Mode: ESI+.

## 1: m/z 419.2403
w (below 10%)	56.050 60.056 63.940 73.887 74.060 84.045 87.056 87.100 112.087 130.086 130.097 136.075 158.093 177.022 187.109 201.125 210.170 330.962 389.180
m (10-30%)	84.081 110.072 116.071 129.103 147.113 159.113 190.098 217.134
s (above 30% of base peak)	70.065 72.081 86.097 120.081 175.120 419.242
Likely formula C20H30N6O4 ([M+H]+, ion C20H31N6O4+). It comes off at 1.3 min.
Chance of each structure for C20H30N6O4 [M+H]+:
  0.19 Pro-Arg-Phe, NC(N)=NCCCC(NC(=O)C1CCCN1)C(=O)NC(Cc1ccccc1)C(=O)O
  0.81 other
Annotated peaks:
  m/z 56.050 C3H6N+
  m/z 70.065 C4H8N+
  m/z 72.081 C4H10N+
  m/z 74.060 C3H8NO+
  m/z 84.045 C4H6NO+
  m/z 84.081 C5H10N+
  m/z 86.097 C5H12N+
  m/z 87.056 C3H7N2O+
  m/z 110.072 C5H8N3+
  m/z 112.087 C5H10N3+
  m/z 116.071 C5H10NO2+
  m/z 120.081 C8H10N+
  m/z 130.086 C6H12NO2+
  m/z 130.097 C5H12N3O+
  m/z 136.075 C8H10NO+
  m/z 147.113 C6H15N2O2+
  m/z 158.093 C6H12N3O2+
  m/z 159.113 C7H15N2O2+
  m/z 175.120 C6H15N4O2+
  m/z 187.109 C8H15N2O3+
  m/z 190.098 C10H12N3O+
  m/z 217.134 C13H17N2O+
  m/z 419.242 precursor

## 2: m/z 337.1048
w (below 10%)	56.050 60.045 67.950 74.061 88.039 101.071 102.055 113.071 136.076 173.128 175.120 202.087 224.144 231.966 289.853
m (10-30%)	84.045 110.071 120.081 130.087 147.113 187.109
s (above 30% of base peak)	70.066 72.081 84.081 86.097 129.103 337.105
Fragments with one fitting formula: 173.128 C8H17N2O2+, 147.113 C6H15N2O2+, 136.076 C8H10NO+, 130.087 C6H12NO2+, 120.081 C8H10N+, 113.071 C5H9N2O+, 110.071 C5H8N3+, 102.055 C4H8NO2+, 101.071 C4H9N2O+, 88.039 C3H6NO2+, 86.097 C5H12N+, 84.081 C5H10N+, 84.045 C4H6NO+, 74.061 C3H8NO+, 72.081 C4H10N+, 70.066 C4H8N+, 56.050 C3H6N+. Possible markers: 120.081 (phenylalanine immonium), 86.097 (leucine or isoleucine immonium), 84.081 (lysine or pipecolate immonium). It comes off at 1.2 min.

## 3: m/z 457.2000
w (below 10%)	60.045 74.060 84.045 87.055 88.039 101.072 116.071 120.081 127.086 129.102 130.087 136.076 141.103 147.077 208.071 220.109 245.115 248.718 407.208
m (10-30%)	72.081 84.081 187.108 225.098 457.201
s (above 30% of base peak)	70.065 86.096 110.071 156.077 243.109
Fragments with one fitting formula: 156.077 C6H10N3O2+, 136.076 C8H10NO+, 110.071 C5H8N3+, 86.096 C5H12N+, 84.081 C5H10N+, 72.081 C4H10N+, 70.065 C4H8N+. Possible markers: 110.071 (histidine immonium), 86.096 (leucine or isoleucine immonium), 70.065 (proline immonium). It comes off at 1.2 min.

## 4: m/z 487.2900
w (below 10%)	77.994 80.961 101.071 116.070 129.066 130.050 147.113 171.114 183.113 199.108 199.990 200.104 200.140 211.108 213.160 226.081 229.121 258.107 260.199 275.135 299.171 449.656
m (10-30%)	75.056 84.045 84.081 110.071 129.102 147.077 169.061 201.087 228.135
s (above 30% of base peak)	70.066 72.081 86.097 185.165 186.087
Fragments with one fitting formula: 169.061 C7H9N2O3+, 147.113 C6H15N2O2+, 147.077 C5H11N2O3+, 130.050 C5H8NO3+, 129.066 C5H9N2O2+, 110.071 C5H8N3+, 101.071 C4H9N2O+, 86.097 C5H12N+, 84.081 C5H10N+, 84.045 C4H6NO+, 75.056 C2H7N2O+, 72.081 C4H10N+, 70.066 C4H8N+. Possible markers: 86.097 (leucine or isoleucine immonium), 84.081 (lysine or pipecolate immonium), 84.045 (glutamate or glutamine fragment). It comes off at 1.1 min.

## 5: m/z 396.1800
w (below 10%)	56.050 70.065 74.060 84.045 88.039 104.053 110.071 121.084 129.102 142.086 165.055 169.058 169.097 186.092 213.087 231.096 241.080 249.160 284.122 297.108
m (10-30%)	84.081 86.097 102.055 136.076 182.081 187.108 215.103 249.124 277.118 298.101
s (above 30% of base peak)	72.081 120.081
Tentative composition C15H30N3O7S+. This ion alone may not settle the call. It comes off at 1.1 min.
Annotated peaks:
  m/z 70.065 C4H8N+
  m/z 72.081 C4H10N+
  m/z 74.060 C3H8NO+
  m/z 84.045 C4H6NO+
  m/z 84.081 C5H10N+
  m/z 86.097 C5H12N+
  m/z 102.055 C4H8NO2+
  m/z 104.053 C4H10NS+
  m/z 110.071 C5H8N3+
  m/z 120.081 C8H10N+
  m/z 136.076 C8H10NO+
  m/z 165.055 C9H9O3+
  m/z 169.097 C8H13N2O2+
  m/z 182.081 C9H12NO3+
  m/z 186.092 C12H12NO+
  m/z 187.108 C8H15N2O3+
  m/z 213.087 C9H13N2O4+
  m/z 215.103 C9H15N2O4+
  m/z 231.096 C13H15N2S+
  m/z 249.124 C13H17N2O3+
  m/z 249.160 C14H21N2O2+
  m/z 277.118 C14H17N2O4+

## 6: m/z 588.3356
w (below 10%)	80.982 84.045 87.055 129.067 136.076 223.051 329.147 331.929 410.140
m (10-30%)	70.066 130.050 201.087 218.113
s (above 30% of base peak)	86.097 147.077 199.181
Likely formula C25H45N7O9 ([M+H]+, ion C25H46N7O9+). This scan alone may not settle the call. It comes off at 1.3 min.
Annotated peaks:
  m/z 70.066 C4H8N+
  m/z 80.982 HO5+
  m/z 84.045 C4H6NO+
  m/z 86.097 C5H12N+
  m/z 87.055 C3H7N2O+
  m/z 129.067 C5H9N2O2+
  m/z 130.050 C5H8NO3+
  m/z 136.076 C8H10NO+
  m/z 147.077 C5H11N2O3+
  m/z 199.181 C11H23N2O+
  m/z 201.087 C8H13N2O4+
  m/z 218.113 C8H16N3O4+
  m/z 223.051 C13H7N2O2+

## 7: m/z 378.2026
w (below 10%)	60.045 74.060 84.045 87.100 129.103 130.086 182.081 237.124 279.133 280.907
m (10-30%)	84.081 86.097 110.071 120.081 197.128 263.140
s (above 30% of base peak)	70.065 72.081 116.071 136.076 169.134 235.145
Tentatively Val-Tyr-Pro, CC(C)C(N)C(=O)NC(Cc1ccc(O)cc1)C(=O)N1CCCC1C(=O)O or a related isomer (C19H27N3O5, [M+H]+). Class: Carboxylic acids and derivatives. It comes off at 1.4 min.
Chance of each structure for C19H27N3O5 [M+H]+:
  0.25 Val-Tyr-Pro, CC(C)C(N)C(=O)NC(Cc1ccc(O)cc1)C(=O)N1CCCC1C(=O)O
  0.21 Tyr-Val-Pro, CC(C)C(NC(=O)C(N)Cc1ccc(O)cc1)C(=O)N1CCCC1C(=O)O
  0.54 other
Annotated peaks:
  m/z 70.065 C4H8N+
  m/z 72.081 C4H10N+
  m/z 74.060 C3H8NO+
  m/z 84.045 C4H6NO+
  m/z 84.081 C5H10N+
  m/z 86.097 C5H12N+
  m/z 110.071 C5H8N3+
  m/z 116.071 C5H10NO2+
  m/z 120.081 C8H10N+
  m/z 136.076 C8H10NO+
  m/z 169.134 C9H17N2O+
  m/z 197.128 C10H17N2O2+
  m/z 235.145 C13H19N2O2+
  m/z 263.140 C14H19N2O3+

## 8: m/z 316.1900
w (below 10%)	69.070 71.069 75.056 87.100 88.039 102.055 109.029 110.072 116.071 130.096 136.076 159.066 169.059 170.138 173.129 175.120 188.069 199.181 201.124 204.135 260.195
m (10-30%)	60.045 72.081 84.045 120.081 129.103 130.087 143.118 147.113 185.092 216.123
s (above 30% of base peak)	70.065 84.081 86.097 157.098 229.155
Fragments with one fitting formula: 143.118 C7H15N2O+, 130.087 C6H12NO2+, 120.081 C8H10N+, 116.071 C5H10NO2+, 109.029 C6H5O2+, 88.039 C3H6NO2+, 86.097 C5H12N+, 84.081 C5H10N+, 84.045 C4H6NO+, 72.081 C4H10N+, 70.065 C4H8N+, 60.045 C2H6NO+. Possible markers: 86.097 (leucine or isoleucine immonium), 84.081 (lysine or pipecolate immonium), 70.065 (proline immonium). It comes off at 1.1 min.

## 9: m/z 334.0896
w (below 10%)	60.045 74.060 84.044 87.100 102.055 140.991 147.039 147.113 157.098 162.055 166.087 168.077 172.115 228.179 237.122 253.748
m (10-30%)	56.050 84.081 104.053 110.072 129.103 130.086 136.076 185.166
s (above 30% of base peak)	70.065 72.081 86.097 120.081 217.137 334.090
Fragments with one fitting formula: 147.113 C6H15N2O2+, 136.076 C8H10NO+, 130.086 C6H12NO2+, 120.081 C8H10N+, 110.072 C5H8N3+, 102.055 C4H8NO2+, 86.097 C5H12N+, 84.081 C5H10N+, 84.044 C4H6NO+, 74.060 C3H8NO+, 72.081 C4H10N+, 70.065 C4H8N+, 56.050 C3H6N+. Possible markers: 136.076 (tyrosine immonium), 120.081 (phenylalanine immonium), 110.072 (histidine immonium). Formula candidates: C20H16NO2S+, score 0.17. It comes off at 1.2 min.

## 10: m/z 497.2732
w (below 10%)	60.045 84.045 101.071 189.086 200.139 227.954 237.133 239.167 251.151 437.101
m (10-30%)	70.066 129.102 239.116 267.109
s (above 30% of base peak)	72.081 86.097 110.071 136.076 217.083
Fragments with one fitting formula: 136.076 C8H10NO+, 110.071 C5H8N3+, 101.071 C4H9N2O+, 86.097 C5H12N+, 84.045 C4H6NO+, 72.081 C4H10N+, 70.066 C4H8N+, 60.045 C2H6NO+. Possible markers: 136.076 (tyrosine immonium), 110.071 (histidine immonium), 86.097 (leucine or isoleucine immonium). It comes off at 1.3 min.

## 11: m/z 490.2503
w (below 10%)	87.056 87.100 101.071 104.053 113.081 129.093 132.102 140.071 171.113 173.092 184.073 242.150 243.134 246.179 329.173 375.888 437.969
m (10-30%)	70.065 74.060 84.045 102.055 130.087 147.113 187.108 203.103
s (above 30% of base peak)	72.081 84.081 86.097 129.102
Tentative composition C20H36N5O9+. It comes off at 1.2 min.
Annotated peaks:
  m/z 70.065 C4H8N+
  m/z 72.081 C4H10N+
  m/z 74.060 C3H8NO+
  m/z 84.045 C4H6NO+
  m/z 84.081 C5H10N+
  m/z 86.097 C5H12N+
  m/z 87.056 C3H7N2O+
  m/z 101.071 C4H9N2O+
  m/z 102.055 C4H8NO2+
  m/z 130.087 C6H12NO2+
  m/z 132.102 C6H14NO2+
  m/z 140.071 C7H10NO2+
  m/z 147.113 C6H15N2O2+
  m/z 171.113 C8H15N2O2+
  m/z 173.092 C7H13N2O3+
  m/z 187.108 C8H15N2O3+
  m/z 203.103 C8H15N2O4+
  m/z 242.150 C11H20N3O3+
  m/z 243.134 C11H19N2O4+

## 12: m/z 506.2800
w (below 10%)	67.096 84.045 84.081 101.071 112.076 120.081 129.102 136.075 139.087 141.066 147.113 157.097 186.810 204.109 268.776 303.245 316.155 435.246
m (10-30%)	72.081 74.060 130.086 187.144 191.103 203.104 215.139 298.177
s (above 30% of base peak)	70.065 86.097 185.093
Tentative composition C21H40N5O9+. It comes off at 1.4 min.
Chance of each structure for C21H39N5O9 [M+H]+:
  0.11 CC(C)CC(NC(=O)C(NC(=O)C(N)C(C)O)C(C)O)C(=O)NC(C(=O)NC(C)C(=O)O)C(C)O (in silico)
  0.89 other
Annotated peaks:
  m/z 70.065 C4H8N+
  m/z 72.081 C4H10N+
  m/z 74.060 C3H8NO+
  m/z 84.045 C4H6NO+
  m/z 84.081 C5H10N+
  m/z 86.097 C5H12N+
  m/z 101.071 C4H9N2O+
  m/z 112.076 C6H10NO+
  m/z 120.081 C8H10N+
  m/z 130.086 C6H12NO2+
  m/z 136.075 C8H10NO+
  m/z 139.087 C7H11N2O+
  m/z 141.066 C6H9N2O2+
  m/z 147.113 C6H15N2O2+
  m/z 157.097 C7H13N2O2+
  m/z 185.093 C8H13N2O3+
  m/z 187.144 C9H19N2O2+
  m/z 191.103 C7H15N2O4+
  m/z 203.104 C8H15N2O4+
  m/z 215.139 C10H19N2O3+
  m/z 298.177 C14H24N3O4+
  m/z 316.155 C18H22NO4+
  m/z 435.246 C18H35N4O8+ loss of C3H5NO

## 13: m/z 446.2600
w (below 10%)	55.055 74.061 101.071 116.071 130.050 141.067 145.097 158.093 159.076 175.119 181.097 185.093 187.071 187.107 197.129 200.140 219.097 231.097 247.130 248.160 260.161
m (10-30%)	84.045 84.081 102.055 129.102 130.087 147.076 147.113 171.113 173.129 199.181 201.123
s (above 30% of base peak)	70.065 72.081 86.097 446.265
Likely formula C19H35N5O7 ([M+H]+, ion C19H36N5O7+). This scan alone may not settle the call. It comes off at 1.3 min.
Chance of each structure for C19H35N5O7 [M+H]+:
  0.09 CC(C)CC(NC(=O)C(CO)NC(=O)C(CCC(N)=O)NC(=O)C(N)C(C)C)C(=O)O (in silico)
  0.05 CCC(C)C(NC(=O)C(CO)NC(=O)C(CCC(N)=O)NC(=O)C(N)C(C)C)C(=O)O (in silico)
  0.86 other
Annotated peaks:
  m/z 70.065 C4H8N+
  m/z 72.081 C4H10N+
  m/z 84.045 C4H6NO+
  m/z 84.081 C5H10N+
  m/z 86.097 C5H12N+
  m/z 102.055 C4H8NO2+
  m/z 116.071 C5H10NO2+
  m/z 130.050 C5H8NO3+
  m/z 130.087 C6H12NO2+
  m/z 145.097 C6H13N2O2+
  m/z 147.076 C5H11N2O3+
  m/z 147.113 C6H15N2O2+
  m/z 171.113 C8H15N2O2+
  m/z 173.129 C8H17N2O2+
  m/z 175.119 C6H15N4O2+
  m/z 199.181 C11H23N2O+
  m/z 200.140 C9H18N3O2+
  m/z 201.123 C9H17N2O3+
  m/z 219.097 C8H15N2O5+
  m/z 231.097 C9H15N2O5+
  m/z 248.160 C10H22N3O4+
  m/z 446.265 precursor

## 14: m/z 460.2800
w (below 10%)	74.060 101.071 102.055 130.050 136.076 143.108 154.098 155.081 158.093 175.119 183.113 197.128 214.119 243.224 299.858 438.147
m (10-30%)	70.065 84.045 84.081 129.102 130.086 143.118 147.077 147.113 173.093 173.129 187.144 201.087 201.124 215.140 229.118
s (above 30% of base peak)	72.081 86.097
Formula candidates: C25H38N3O5+, score 0.60. If right, neutral C25H37N3O5, [M+H]+. Under C25H38N3O5+: main product ions: 229.118 C10H17N2O4+, 215.140 C10H19N2O3+, 201.124 C9H17N2O3+, 201.087 C8H13N2O4+, 197.128 C10H17N2O2+, 187.144 C9H19N2O2+, 183.113 C9H15N2O2+, 173.129 C8H17N2O2+, 173.093 C7H13N2O3+, 158.093 C6H12N3O2+, 155.081 C7H11N2O2+, 154.098 C7H12N3O+, 147.113 C6H15N2O2+, 147.077 C5H11N2O3+, 143.118 C7H15N2O+, 136.076 C8H10NO+, 130.086 C6H12NO2+, 102.055 C4H8NO2+, 101.071 C4H9N2O+, 86.097 C5H12N+, 84.081 C5H10N+, 84.045 C4H6NO+, 72.081 C4H10N+, 70.065 C4H8N+. It comes off at 1.3 min.

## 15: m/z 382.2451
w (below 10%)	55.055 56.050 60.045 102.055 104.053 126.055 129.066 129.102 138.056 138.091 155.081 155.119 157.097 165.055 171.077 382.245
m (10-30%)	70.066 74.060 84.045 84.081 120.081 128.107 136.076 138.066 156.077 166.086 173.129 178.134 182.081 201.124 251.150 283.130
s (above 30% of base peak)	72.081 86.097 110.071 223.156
Tentatively CCC(C)C(NC(=O)C(Cc1cnc[nH]1)NC(=O)C(N)CC(C)C)C(=O)O or a related isomer (C18H31N5O4, [M+H]+). Class: Polypeptides. It comes off at 1.2 min.
Annotated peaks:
  m/z 56.050 C3H6N+
  m/z 60.045 C2H6NO+
  m/z 70.066 C4H8N+
  m/z 72.081 C4H10N+
  m/z 74.060 C3H8NO+
  m/z 84.045 C4H6NO+
  m/z 84.081 C5H10N+
  m/z 86.097 C5H12N+
  m/z 110.071 C5H8N3+
  m/z 120.081 C8H10N+
  m/z 128.107 C7H14NO+
  m/z 129.066 C5H9N2O2+
  m/z 136.076 C8H10NO+
  m/z 138.066 C6H8N3O+
  m/z 156.077 C6H10N3O2+
  m/z 165.055 C9H9O3+
  m/z 166.086 C9H12NO2+
  m/z 171.077 C7H11N2O3+
  m/z 173.129 C8H17N2O2+
  m/z 178.134 C10H16N3+
  m/z 182.081 C9H12NO3+
  m/z 201.124 C9H17N2O3+
  m/z 223.156 C11H19N4O+
  m/z 251.150 C12H19N4O2+
  m/z 382.245 precursor

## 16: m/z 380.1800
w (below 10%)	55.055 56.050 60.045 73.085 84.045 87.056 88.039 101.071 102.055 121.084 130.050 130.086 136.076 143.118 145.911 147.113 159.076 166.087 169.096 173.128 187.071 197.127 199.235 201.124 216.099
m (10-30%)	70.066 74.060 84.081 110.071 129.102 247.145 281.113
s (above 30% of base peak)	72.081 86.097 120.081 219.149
Tentatively Val-Phe-Asp, CC(C)C(N)C(=O)NC(Cc1ccccc1)C(=O)NC(CC(=O)O)C(=O)O or a related isomer (C18H25N3O6, [M+H]+). Class: Polypeptides. It comes off at 1.2 min.
Chance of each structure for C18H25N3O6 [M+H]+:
  0.61 Val-Phe-Asp, CC(C)C(N)C(=O)NC(Cc1ccccc1)C(=O)NC(CC(=O)O)C(=O)O
  0.39 other
Annotated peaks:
  m/z 70.066 C4H8N+
  m/z 72.081 C4H10N+
  m/z 74.060 C3H8NO+
  m/z 84.045 C4H6NO+
  m/z 84.081 C5H10N+
  m/z 86.097 C5H12N+
  m/z 110.071 C5H8N3+
  m/z 120.081 C8H10N+
  m/z 130.086 C6H12NO2+
  m/z 136.076 C8H10NO+
  m/z 143.118 C7H15N2O+
  m/z 147.113 C6H15N2O2+
  m/z 219.149 C13H19N2O+
  m/z 247.145 C14H19N2O2+
  m/z 281.113 C13H17N2O5+ loss of C5H9NO

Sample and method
Source: Mus musculus
MS platform: Q Exactive
Study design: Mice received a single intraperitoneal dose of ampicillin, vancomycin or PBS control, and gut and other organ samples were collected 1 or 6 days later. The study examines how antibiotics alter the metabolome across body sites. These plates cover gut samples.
Sample metadata: extract: methanol-water (1:1); material: caecum; method: reverse phase C18, positive ESI, Q Exactive
Data set: ABX 3D Mouse Plates 1-16
Keywords: 3DMouse
Repository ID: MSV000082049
